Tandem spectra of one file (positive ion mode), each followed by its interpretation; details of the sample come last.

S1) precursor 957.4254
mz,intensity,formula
70.0660,29,C4H8N+
120.0812,41,C8H10N+
130.0653,97,C9H8N+
132.0810,19,C9H10N+
146.0603,26,C9H8NO+
159.0918,100,C10H11N2+
169.0758,29,C11H9N2+
170.0598,17,C11H8NO+
181.0975,16,C9H13N2O2+
188.0706,98,C11H10NO2+
205.0975,51,C11H13N2O2+
209.0919,15,C10H13N2O3+
229.1343,20,C14H17N2O+
257.1284,58,C15H17N2O2+
285.1232,15,C16H17N2O3+
546.2358,38,
749.3416,16,
957.4160,19,
Result: Best ion formula, uncertain: C50H57N10O10+. Estimated probability 0.58. Elutes at 2.7 min.

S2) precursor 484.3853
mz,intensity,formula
57.0708,23,C4H9+
70.9240,5,
71.0864,18,C5H11+
73.0657,6,C4H9O+
85.1019,20,C6H13+
87.1161,4,
89.0605,100,C4H9O2+
92.9974,5,
109.1468,5,
133.0863,33,C6H13O3+
147.8393,5,
177.1122,11,C8H17O4+
206.1471,4,
229.2168,6,C14H29O2+
327.2020,8,C14H31O8+
388.0805,5,
467.3592,35,C24H51O8+ loss of NH3
484.3843,7,C24H54NO8+ precursor
Result: [M+NH4]+ of C24H50O8; a weak lead is CCCCCCCCCCOCCOCCOCCOCCOCCOCCOCCO or something close to it. Estimated probability 0.64. Elutes at 4.6 min.
Structure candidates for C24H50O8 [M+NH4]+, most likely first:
  CCCCCCCCCCOCCOCCOCCOCCOCCOCCOCCO: 0.64
  something else: 0.36

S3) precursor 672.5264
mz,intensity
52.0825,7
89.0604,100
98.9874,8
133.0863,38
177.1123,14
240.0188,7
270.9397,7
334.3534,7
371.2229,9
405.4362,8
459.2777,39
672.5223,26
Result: Fragments with one fitting formula: 133.0863 C6H13O3+, 89.0604 C4H9O2+. Elutes at 6.6 min.

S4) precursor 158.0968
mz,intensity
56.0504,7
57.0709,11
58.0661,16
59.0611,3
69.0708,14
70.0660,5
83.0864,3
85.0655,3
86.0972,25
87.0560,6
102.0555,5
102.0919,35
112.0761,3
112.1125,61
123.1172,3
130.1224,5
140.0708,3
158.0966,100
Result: Fragments with one fitting formula: 70.0660 C4H8N+, 69.0708 C5H9+, 58.0661 C3H8N+, 56.0504 C3H6N+. Elutes at 7.5 min.

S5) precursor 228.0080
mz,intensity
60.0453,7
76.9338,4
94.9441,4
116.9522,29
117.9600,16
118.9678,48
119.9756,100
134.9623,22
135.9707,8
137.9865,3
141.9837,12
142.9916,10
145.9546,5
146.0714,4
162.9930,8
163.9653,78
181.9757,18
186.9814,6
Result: Likely inorganic or metal-containing ion. Estimated probability 0.80. Elutes at 7.6 min.

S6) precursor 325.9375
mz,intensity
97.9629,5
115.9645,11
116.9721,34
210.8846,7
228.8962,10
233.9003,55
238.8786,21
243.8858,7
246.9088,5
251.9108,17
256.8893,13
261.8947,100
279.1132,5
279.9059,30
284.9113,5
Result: Likely inorganic or metal-containing ion. Estimated probability 0.80. Elutes at 7.8 min.

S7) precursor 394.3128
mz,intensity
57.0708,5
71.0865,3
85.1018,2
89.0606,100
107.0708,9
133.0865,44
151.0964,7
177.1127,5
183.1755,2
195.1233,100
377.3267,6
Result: Best ion formula, uncertain: C27H40NO+. Possibly formed in the source. Some main peaks are unassigned, so the spectrum may be mixed. Elutes at 8.1 min.

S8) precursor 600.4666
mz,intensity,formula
57.9326,2,
87.0443,7,C4H7O2+
89.0600,100,C4H9O2+
107.0701,5,C4H11O3+
133.0855,45,C6H13O3+
177.1116,11,C8H17O4+
238.0245,2,
371.2303,3,
415.2521,32,
524.6990,2,
563.5138,2,
600.4659,22,C30H66NO10+ precursor
Result: Likely Polidocanol, CCCCCCCCCCCCOCCOCCOCCOCCOCCOCCOCCOCCOCCO or a close isomer (C30H62O10, [M+NH4]+). Estimated probability 0.85. Elutes at 8.3 min.
Structure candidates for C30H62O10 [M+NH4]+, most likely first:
  Polidocanol, CCCCCCCCCCCCOCCOCCOCCOCCOCCOCCOCCOCCOCCO: 0.85
  something else: 0.15

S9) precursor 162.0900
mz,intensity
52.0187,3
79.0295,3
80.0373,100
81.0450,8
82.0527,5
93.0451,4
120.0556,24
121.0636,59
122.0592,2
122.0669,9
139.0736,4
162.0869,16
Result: Fragments with one fitting formula: 120.0556 C6H6N3+. Elutes at 8.3 min.

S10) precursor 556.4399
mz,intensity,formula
87.0442,5,C4H7O2+
89.0600,100,C4H9O2+
107.0703,3,
133.0855,47,C6H13O3+
177.1117,13,C8H17O4+
239.1492,2,
283.1749,3,
327.1997,4,
371.2260,52,
539.4102,3,
556.4391,19,C28H62NO9+ precursor
Result: Likely Octaethylene glycol monododecyl ether, CCCCCCCCCCCCOCCOCCOCCOCCOCCOCCOCCOCCO or a close isomer (C28H58O9, [M+NH4]+). Likely class: Organooxygen compounds. Estimated probability 0.74. Elutes at 8.3 min.
Structure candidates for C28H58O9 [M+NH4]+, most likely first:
  Octaethylene glycol monododecyl ether, CCCCCCCCCCCCOCCOCCOCCOCCOCCOCCOCCOCCO: 0.74
  something else: 0.26

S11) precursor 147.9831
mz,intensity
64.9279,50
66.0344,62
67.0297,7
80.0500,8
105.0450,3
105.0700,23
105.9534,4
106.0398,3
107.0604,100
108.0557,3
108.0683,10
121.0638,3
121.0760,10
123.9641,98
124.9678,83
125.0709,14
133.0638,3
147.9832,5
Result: Unassigned. Elutes at 8.3 min.

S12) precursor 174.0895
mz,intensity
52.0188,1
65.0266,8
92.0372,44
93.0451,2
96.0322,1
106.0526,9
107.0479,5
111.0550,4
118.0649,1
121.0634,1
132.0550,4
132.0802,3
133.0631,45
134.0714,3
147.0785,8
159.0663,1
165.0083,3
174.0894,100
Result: Losses from the precursor: HCN to 147.0785. Fragments with one fitting formula: 134.0714 C7H8N3+. Elutes at 8.4 min.

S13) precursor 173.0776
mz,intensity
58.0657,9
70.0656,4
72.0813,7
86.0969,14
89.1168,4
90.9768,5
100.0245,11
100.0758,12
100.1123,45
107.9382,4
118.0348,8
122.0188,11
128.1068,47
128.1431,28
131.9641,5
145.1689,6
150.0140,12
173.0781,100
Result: No annotation. Elutes at 8.4 min.

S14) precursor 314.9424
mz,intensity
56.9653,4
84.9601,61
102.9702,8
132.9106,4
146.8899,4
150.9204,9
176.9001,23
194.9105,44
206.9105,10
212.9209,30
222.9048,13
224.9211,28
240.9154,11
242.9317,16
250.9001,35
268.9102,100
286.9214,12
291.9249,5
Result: Likely inorganic or metal-containing ion. Estimated probability 0.80. Elutes at 8.4 min.

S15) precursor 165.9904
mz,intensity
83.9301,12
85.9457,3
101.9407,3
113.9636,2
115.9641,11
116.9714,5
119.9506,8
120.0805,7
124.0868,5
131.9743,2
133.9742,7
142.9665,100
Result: Likely inorganic or metal-containing ion. Estimated probability 0.80. Elutes at 8.4 min.

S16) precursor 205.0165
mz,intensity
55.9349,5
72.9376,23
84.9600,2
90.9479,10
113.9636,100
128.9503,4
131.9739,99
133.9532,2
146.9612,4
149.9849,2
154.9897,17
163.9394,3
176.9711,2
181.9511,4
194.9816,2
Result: Likely inorganic or metal-containing ion. Estimated probability 0.80. Elutes at 8.4 min.

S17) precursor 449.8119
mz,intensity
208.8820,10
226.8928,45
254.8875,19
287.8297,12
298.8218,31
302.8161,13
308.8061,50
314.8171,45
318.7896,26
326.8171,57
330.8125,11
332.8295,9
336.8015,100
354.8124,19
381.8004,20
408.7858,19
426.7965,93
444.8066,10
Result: Likely inorganic or metal-containing ion. Estimated probability 0.80. Elutes at 8.5 min.

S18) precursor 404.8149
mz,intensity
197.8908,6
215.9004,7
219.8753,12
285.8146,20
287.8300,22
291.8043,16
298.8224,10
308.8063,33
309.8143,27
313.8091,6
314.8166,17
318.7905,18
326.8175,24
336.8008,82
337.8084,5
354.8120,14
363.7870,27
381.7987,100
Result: Likely inorganic or metal-containing ion. Estimated probability 0.80. Elutes at 8.6 min.

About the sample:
Organism or sample type: Solanum tuberosum
Instrument: Orbitrap
Study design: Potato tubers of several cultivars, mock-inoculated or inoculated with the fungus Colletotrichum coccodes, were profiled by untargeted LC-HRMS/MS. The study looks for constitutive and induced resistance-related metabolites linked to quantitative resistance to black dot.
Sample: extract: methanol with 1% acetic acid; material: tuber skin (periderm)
